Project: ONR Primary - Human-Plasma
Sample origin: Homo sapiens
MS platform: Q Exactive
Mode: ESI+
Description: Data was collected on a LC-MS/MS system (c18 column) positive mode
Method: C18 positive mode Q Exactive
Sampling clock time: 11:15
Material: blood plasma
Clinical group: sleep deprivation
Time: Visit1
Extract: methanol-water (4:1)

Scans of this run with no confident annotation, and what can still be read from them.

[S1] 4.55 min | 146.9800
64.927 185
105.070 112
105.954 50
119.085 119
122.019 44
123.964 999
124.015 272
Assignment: Likely inorganic or metal-containing ion. This scan alone may not settle the call.

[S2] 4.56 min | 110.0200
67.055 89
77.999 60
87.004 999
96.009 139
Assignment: Likely magnesium adduct ion: MgC2H4N3O+. This scan alone may not settle the call.

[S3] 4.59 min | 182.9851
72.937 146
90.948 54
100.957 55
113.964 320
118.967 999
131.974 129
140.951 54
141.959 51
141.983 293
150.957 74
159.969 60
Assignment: Likely inorganic or metal-containing ion.

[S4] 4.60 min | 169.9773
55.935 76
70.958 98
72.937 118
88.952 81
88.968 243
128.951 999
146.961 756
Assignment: Likely inorganic or metal-containing ion.

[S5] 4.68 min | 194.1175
58.066 184 C3H8N+
70.942 30
71.952 260
107.049 37 C7H7O+
111.968 168
112.967 38
112.978 80
129.979 70
130.989 120
135.044 604 C8H7O2+
194.117 999 precursor
Assignment: Ion C11H16NO2+, likely [M]+ of C11H16NO2; structure open.
Candidates for C11H16NO2 [M]+, with the chance of each: (4-carboxyphenyl)methyl-trimethylazanium, C[N+](C)(C)Cc1ccc(C(=O)O)cc1 (0.48); (3-carboxyphenyl)methyl-trimethylazanium, C[N+](C)(C)Cc1cccc(C(=O)O)c1 (0.03); other (0.49)

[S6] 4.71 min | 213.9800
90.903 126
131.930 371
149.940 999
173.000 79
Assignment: Likely inorganic or metal-containing ion.

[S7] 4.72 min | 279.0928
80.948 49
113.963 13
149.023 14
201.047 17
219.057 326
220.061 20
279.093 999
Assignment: Ion formula probably C18H16OP+.

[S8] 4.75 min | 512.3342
86.097 170 C5H12N+
104.107 773 C5H14NO+
184.073 999 C5H15NO4P+
317.801 44
378.975 43
494.325 64 C24H49NO7P+
499.135 51
512.335 105 precursor
Assignment: A weak lead: LPC 16:0;O, C24H50NO8P, [M+H]+.

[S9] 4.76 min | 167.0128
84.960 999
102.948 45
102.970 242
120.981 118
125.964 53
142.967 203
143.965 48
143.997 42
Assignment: Likely inorganic or metal-containing ion.

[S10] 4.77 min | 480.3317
99.137 56
288.270 81
316.263 807 C21H34NO+
354.245 73
480.330 999 precursor
Assignment: Ion formula probably C27H46NO6+.

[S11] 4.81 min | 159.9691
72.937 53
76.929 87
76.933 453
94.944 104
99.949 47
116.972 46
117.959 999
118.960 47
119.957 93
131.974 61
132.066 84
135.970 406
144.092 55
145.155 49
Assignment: Likely inorganic or metal-containing ion.

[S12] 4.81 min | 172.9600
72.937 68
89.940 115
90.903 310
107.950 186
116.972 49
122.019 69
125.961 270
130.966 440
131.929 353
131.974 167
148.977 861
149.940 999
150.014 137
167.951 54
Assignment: Likely inorganic or metal-containing ion.

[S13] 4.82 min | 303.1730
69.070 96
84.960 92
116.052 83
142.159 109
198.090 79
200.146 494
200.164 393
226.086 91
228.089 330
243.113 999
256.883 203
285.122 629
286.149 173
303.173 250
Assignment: Ion formula C14H27N2O3S+; adduct and structure open. This scan alone may not settle the call. Much of the strong signal is not assigned to this ion.

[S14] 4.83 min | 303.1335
84.960 178
116.016 53
142.159 59
162.022 60
200.146 293
200.164 264
226.086 80 C14H12NO2+
228.089 235 C13H12N2O2+•
242.136 57
243.113 999 C14H15N2O2+
244.116 57
256.884 55
285.122 632 C16H17N2O3+
303.134 58 precursor
Assignment: Ion C16H19N2O4+, likely [M+H]+ of C16H18N2O4; structure open.
Candidates for C16H18N2O4 [M+H]+, with the chance of each: C=CC1=C(C)C(=CC2=C(C)C(CCC(=O)O)C(=O)N2)NC1=O (0.07); C=CC1=C(C)C(=O)NC1=CC1=C(C)C(CCC(=O)O)C(=O)N1 (0.05); other (0.88)

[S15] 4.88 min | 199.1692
67.055 294 C5H7+
74.097 999
81.070 977 C6H9+
83.086 302 C6H11+
91.054 236 C7H7+
93.070 263 C7H9+
95.085 276 C7H11+
100.075 260
107.085 504 C8H11+
117.959 835
121.101 311 C9H13+
123.116 276 C9H15+
163.148 341 C12H19+
199.169 726 precursor
Assignment: Ion C12H23O2+, likely [M+H]+ of C12H22O2; structure open.
